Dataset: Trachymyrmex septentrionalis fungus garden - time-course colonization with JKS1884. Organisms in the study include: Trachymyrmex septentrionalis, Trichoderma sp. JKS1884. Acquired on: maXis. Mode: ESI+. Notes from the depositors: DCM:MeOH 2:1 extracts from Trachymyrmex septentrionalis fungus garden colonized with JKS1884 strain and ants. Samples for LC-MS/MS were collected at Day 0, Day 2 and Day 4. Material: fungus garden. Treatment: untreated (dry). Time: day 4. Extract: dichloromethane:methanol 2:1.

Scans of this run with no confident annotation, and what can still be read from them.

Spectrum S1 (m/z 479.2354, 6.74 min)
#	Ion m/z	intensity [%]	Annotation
1	123.1219	26.98
2	141.0172	29.15	C4H6NaO4+
3	263.1246	100.00	C10H19N2O6+
4	264.1271	10.28
5	265.1032	10.00
6	310.1217	51.07	C19H18O4+•
7	385.2372	33.94	C19H33N2O6+ loss of C3H3NaO2
8	386.2379	13.93
9	432.2387	20.90
10	433.2329	10.68	C21H34N2NaO6+ loss of CH2O2
ID: Likely formula C22H36N2O8 ([M+Na]+, ion C22H36N2NaO8+). (p = 0.87)

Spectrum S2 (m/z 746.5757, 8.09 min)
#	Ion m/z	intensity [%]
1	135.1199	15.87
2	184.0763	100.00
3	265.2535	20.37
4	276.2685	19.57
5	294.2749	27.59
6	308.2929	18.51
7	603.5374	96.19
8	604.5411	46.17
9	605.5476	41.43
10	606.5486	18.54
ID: No confident match or formula.

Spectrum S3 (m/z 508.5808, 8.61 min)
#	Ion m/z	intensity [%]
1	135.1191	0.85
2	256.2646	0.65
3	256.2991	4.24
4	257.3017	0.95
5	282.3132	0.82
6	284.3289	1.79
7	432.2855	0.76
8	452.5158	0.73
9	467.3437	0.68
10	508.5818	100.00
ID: Best ion formula, uncertain: C35H74N+.

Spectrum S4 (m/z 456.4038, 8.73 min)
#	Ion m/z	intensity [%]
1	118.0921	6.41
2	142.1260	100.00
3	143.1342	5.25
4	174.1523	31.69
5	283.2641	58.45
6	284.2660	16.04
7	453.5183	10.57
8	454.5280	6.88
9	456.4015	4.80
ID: Best ion formula, uncertain: C27H54NO4+. A better scan would help confirm this. Much of the strong signal is not assigned to this ion.

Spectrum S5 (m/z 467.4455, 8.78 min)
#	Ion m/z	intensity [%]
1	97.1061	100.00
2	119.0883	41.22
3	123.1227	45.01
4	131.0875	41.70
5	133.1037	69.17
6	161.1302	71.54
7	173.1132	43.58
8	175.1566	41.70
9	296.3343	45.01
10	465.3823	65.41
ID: Best ion formula, uncertain: C30H59O3+. A better scan would help confirm this.

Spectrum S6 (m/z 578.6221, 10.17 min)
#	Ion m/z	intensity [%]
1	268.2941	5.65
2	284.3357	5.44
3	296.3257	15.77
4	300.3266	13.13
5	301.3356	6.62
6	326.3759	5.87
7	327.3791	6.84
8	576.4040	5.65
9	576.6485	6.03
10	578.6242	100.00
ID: Best ion formula, uncertain: C39H80NO+.

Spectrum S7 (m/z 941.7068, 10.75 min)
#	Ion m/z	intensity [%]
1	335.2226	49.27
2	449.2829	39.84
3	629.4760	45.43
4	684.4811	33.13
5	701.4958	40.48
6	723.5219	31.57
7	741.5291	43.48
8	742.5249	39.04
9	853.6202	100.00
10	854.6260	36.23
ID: No annotation.

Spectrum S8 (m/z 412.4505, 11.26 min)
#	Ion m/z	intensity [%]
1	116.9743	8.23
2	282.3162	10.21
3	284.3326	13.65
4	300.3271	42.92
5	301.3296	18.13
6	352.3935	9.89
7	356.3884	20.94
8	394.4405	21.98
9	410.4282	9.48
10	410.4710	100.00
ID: Composition C27H58NO+; not identified further.
